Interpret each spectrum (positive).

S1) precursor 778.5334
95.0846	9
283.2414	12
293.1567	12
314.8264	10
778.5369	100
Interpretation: Tentative composition C44H77NO8P+. A better scan would help confirm this. Retention 6.7 min.

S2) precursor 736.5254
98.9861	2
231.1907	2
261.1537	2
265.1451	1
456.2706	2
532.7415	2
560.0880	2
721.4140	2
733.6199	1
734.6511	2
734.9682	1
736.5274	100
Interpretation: Tentative composition C42H75NO7P+. A better scan would help confirm this. Retention 6.9 min.

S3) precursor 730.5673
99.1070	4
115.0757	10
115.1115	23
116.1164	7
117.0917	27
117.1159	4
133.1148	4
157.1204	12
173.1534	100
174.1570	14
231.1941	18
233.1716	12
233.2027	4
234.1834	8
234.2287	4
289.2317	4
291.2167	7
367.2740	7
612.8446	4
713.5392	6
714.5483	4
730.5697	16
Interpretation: C37H80NO12+; most likely C37H76O12 as [M+NH4]+. No structure assigned. Confidence 0.80. Retention 7.0 min.
Ranked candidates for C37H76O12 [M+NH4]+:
  CCCCOCC(C)OCC(C)OCC(C)OCC(C)OCC(C)OCC(C)OCC(C)OCC(C)OCC(C)OCC(C)OCC(C)O, p=23%
  CCCCOC(C)COC(C)COC(C)COC(C)COC(C)COC(C)COC(C)COC(C)COC(C)COC(C)COC(C)CO, p=10%
  other, p=67%
Peak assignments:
  115.0757 C6H11O2+
  115.1115 C7H15O+
  117.0917 C6H13O2+
  231.1941 C13H27O3+
  291.2167 C15H31O5+
  713.5392 C37H77O12+ (NH3 lost)
  730.5697 precursor

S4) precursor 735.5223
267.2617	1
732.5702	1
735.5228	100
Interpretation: Tentative composition C37H76NaO12+. A better scan would help confirm this. Retention 7.0 min.

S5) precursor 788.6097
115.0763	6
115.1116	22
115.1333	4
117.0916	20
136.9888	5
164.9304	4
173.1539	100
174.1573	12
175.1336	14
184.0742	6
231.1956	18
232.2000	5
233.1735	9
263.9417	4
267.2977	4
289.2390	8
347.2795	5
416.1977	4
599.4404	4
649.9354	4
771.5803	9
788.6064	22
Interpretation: Tentative composition C40H86NO13+. A better scan would help confirm this. Confidence 0.80. Retention 7.2 min.
Ranked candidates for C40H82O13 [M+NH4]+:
  CCCCOCC(C)OCC(C)OCC(C)OCC(C)OCC(C)OCC(C)OCC(C)OCC(C)OCC(C)OCC(C)OCC(C)OCC(C)O, p=8%
  CCCCCCCCCCCCCCCCOCCOCCOCCOCCOCCOCCOCCOCCOCCOCCOCCOCCO, p=3%
  CCCCOCCCOCCCOCCCOCCCOCCCOCCCOCCCOCCCOCCCOCCCOCCCOCCCO, p=3%
  other, p=86%
Peak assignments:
  115.0763 C6H11O2+
  115.1116 C7H15O+
  117.0916 C6H13O2+
  231.1956 C13H27O3+
  233.1735 C12H25O4+
  289.2390 C16H33O4+
  347.2795 C19H39O5+
  599.4404 C30H63O11+ (C10H23NO2 lost)
  771.5803 C40H83O13+ (NH3 lost)
  788.6064 precursor

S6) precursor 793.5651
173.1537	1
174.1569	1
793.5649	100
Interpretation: Tentative composition C40H82NaO13+. Another ion of the same compound would help confirm this. Confidence 0.69. Retention 7.2 min.

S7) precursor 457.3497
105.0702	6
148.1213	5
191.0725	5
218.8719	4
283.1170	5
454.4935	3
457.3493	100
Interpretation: The ion is C24H50NaO6+. Another ion of the same compound would help confirm this. Retention 7.3 min.

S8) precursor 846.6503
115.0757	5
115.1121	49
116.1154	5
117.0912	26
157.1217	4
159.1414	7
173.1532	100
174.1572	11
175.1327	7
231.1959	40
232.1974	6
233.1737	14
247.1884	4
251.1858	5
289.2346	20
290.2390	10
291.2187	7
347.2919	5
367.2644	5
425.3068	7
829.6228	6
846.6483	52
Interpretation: Tentative composition C43H92NO14+. Confidence 0.70. Retention 7.4 min.
Ranked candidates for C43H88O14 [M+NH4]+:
  CCCCOC(C)COC(C)COC(C)COC(C)COC(C)COC(C)COC(C)COC(C)COC(C)COC(C)COC(C)COC(C)COC(C)CO, p=26%
  CCCCOCC(C)OCC(C)OCC(C)OCC(C)OCC(C)OCC(C)OCC(C)OCC(C)OCC(C)OCC(C)OCC(C)OCC(C)OCC(C)O (in silico), p=9%
  other, p=65%
Peak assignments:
  115.0757 C6H11O2+
  115.1121 C7H15O+
  117.0912 C6H13O2+
  157.1217 C9H17O2+
  231.1959 C13H27O3+
  233.1737 C12H25O4+
  251.1858 C12H27O5+
  367.2644 C25H35O2+
  425.3068 C28H41O3+
  829.6228 C43H89O14+ (NH3 lost)
  846.6483 precursor

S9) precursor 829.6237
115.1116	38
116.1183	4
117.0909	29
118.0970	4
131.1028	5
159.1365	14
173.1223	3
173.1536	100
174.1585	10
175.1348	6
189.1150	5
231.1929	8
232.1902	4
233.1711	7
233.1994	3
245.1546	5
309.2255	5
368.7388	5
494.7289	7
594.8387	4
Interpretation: C43H89O14+; most likely C43H88O14 as [M+H]+. No structure assigned. A better scan would help confirm this. Confidence 0.86. Retention 7.4 min.
Ranked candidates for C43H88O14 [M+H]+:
  CCCCOC(C)COC(C)COC(C)COC(C)COC(C)COC(C)COC(C)COC(C)COC(C)COC(C)COC(C)COC(C)COC(C)CO, p=15%
  CCCCOCC(C)OCC(C)OCC(C)OCC(C)OCC(C)OCC(C)OCC(C)OCC(C)OCC(C)OCC(C)OCC(C)OCC(C)OCC(C)O (in silico), p=6%
  CCCCOCCCOCCCOCCCOCCCOCCCOCCCOCCCOCCCOCCCOCCCOCCCOCCCOCCCO, p=4%
  other, p=75%
Peak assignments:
  115.1116 C7H15O+
  117.0909 C6H13O2+
  245.1546 C16H21O2+
  309.2255 C15H33O6+

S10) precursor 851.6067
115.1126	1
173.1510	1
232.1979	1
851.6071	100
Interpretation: Tentative composition C43H88NaO14+. Another ion of the same compound would help confirm this. Retention 7.5 min.

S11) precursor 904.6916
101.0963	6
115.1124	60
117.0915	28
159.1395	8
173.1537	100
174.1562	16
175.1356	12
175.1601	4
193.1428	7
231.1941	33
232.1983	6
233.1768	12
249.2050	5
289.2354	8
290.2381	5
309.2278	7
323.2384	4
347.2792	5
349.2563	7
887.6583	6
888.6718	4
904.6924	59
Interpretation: Tentative composition C46H98NO15+. Confidence 0.66. Retention 7.6 min.
Ranked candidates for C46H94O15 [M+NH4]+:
  CCCCOCC(C)OCC(C)OCC(C)OCC(C)OCC(C)OCC(C)OCC(C)OCC(C)OCC(C)OCC(C)OCC(C)OCC(C)OCC(C)OCC(C)O, p=43%
  CCCCOC(C)COC(C)COC(C)COC(C)COC(C)COC(C)COC(C)COC(C)COC(C)COC(C)COC(C)COC(C)COC(C)COC(C)CO, p=9%
  other, p=48%
Peak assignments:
  101.0963 C6H13O+
  115.1124 C7H15O+
  117.0915 C6H13O2+
  193.1428 C9H21O4+
  231.1941 C13H27O3+
  233.1768 C15H23NO+•
  249.2050 C13H29O4+
  309.2278 C15H33O6+
  323.2384 C23H31O+
  347.2792 C19H39O5+
  349.2563 C18H37O6+
  904.6924 precursor

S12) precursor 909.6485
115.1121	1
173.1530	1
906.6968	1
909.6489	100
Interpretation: Tentative composition C46H94NaO15+. Another ion of the same compound would help confirm this. Confidence 0.68. Retention 7.6 min.
Peak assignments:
  115.1121 C7H15O+
  909.6489 precursor

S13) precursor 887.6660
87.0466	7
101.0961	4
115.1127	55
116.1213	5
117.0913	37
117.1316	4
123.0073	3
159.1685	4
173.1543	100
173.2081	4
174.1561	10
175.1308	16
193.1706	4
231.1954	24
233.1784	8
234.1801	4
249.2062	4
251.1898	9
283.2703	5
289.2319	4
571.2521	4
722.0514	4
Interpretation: Tentative composition C46H95O15+. A better scan would help confirm this. Confidence 0.71. Retention 7.6 min.
Ranked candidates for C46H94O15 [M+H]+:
  CCCCOCC(C)OCC(C)OCC(C)OCC(C)OCC(C)OCC(C)OCC(C)OCC(C)OCC(C)OCC(C)OCC(C)OCC(C)OCC(C)OCC(C)O, p=20%
  CCCCOC(C)COC(C)COC(C)COC(C)COC(C)COC(C)COC(C)COC(C)COC(C)COC(C)COC(C)COC(C)COC(C)COC(C)CO, p=17%
  other, p=63%
Peak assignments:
  101.0961 C6H13O+
  115.1127 C7H15O+
  117.0913 C6H13O2+
  231.1954 C13H27O3+

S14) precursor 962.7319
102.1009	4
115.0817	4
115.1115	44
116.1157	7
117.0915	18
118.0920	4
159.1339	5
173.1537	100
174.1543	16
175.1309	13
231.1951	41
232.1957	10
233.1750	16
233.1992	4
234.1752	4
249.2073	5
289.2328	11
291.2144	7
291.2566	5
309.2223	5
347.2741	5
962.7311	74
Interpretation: Tentative composition C49H104NO16+. Confidence 0.50. Retention 7.8 min.
Ranked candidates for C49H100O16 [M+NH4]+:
  CCCCOCC(C)OCC(C)OCC(C)OCC(C)OCC(C)OCC(C)OCC(C)OCC(C)OCC(C)OCC(C)OCC(C)OCC(C)OCC(C)OCC(C)OCC(C)O (in silico), p=13%
  other, p=87%
Peak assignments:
  115.1115 C7H15O+
  117.0915 C6H13O2+
  231.1951 C13H27O3+
  233.1750 C12H25O4+
  249.2073 C13H29O4+
  309.2223 C22H29O+
  347.2741 C26H35+
  962.7311 precursor

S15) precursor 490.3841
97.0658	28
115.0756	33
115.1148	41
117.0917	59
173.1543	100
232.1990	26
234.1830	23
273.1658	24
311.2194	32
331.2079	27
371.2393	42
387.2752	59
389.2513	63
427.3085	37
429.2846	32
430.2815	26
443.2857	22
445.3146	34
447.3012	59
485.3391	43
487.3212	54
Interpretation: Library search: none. Formula: undetermined. Low-mass fragments fit 117.0917 C6H13O2+, 97.0658 C6H9O+. Retention 7.9 min.

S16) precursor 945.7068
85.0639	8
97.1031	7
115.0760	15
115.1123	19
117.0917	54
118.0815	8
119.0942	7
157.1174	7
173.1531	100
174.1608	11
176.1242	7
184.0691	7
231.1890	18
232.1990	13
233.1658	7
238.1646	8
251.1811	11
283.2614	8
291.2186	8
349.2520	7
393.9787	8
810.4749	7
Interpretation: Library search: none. Formula: undetermined. Low-mass fragments fit 117.0917 C6H13O2+, 115.1123 C7H15O+, 115.0760 C6H11O2+. Retention 7.9 min.

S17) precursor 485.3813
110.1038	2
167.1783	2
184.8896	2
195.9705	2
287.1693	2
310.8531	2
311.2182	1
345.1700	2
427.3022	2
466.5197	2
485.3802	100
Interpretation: The ion is C26H54NaO6+. Another ion of the same compound would help confirm this. Retention 7.9 min.

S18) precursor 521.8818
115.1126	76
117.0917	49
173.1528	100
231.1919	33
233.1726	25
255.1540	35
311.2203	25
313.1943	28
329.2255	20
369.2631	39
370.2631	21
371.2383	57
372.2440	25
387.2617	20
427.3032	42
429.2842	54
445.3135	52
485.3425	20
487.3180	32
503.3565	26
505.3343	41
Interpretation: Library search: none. Formula: undetermined. Low-mass fragments fit 117.0917 C6H13O2+, 115.1126 C7H15O+. Retention 7.9 min.

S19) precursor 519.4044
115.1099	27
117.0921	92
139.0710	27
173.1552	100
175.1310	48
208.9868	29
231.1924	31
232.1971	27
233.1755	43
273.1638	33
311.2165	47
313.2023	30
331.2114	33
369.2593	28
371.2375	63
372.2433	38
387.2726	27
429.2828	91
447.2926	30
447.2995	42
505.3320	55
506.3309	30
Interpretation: Tentative composition C32H55O5+. A better scan would help confirm this. Much of the strong signal is not assigned to this ion. Retention 7.9 min.

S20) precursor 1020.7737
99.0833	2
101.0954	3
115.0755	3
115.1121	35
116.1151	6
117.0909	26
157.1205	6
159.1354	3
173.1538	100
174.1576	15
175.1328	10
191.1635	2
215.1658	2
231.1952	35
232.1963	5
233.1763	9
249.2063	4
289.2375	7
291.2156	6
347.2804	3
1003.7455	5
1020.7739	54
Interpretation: Tentative composition C52H110NO17+. Confidence 0.64. Retention 8.0 min.
Ranked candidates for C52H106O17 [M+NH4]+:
  CCCCOCC(C)OCC(C)OCC(C)OCC(C)OCC(C)OCC(C)OCC(C)OCC(C)OCC(C)OCC(C)OCC(C)OCC(C)OCC(C)OCC(C)OCC(C)OCC(C)O, p=48%
  other, p=52%
Peak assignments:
  115.1121 C7H15O+
  117.0909 C6H13O2+
  231.1952 C13H27O3+
  233.1763 C12H25O4+
  289.2375 C16H33O4+
  291.2156 C15H31O5+
  1003.7455 C52H107O17+ (NH3 lost)
  1020.7739 precursor

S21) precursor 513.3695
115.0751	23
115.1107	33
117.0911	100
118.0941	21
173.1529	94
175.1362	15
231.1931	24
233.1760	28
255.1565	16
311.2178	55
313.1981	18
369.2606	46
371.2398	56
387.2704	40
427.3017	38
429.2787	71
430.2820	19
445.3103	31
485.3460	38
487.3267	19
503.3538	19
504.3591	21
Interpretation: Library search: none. Formula: undetermined. Retention 8.0 min.

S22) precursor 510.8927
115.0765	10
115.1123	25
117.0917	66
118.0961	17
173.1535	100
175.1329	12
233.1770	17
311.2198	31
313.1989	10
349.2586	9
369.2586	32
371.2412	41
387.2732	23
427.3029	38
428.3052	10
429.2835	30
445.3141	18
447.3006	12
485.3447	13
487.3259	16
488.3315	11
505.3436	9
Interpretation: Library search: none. Formula: undetermined. Low-mass fragments fit 117.0917 C6H13O2+, 115.1123 C7H15O+, 115.0765 C6H11O2+. Retention 8.0 min.

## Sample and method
Organism or sample type: Homo sapiens
Instrument: maXis
Method: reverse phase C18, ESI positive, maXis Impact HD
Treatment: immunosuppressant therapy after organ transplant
Clinical group: transplant recipients, chronic illness
Material: axilla skin swab
Extract: methanol 100%
Time: clinic visit
Side: Right
Data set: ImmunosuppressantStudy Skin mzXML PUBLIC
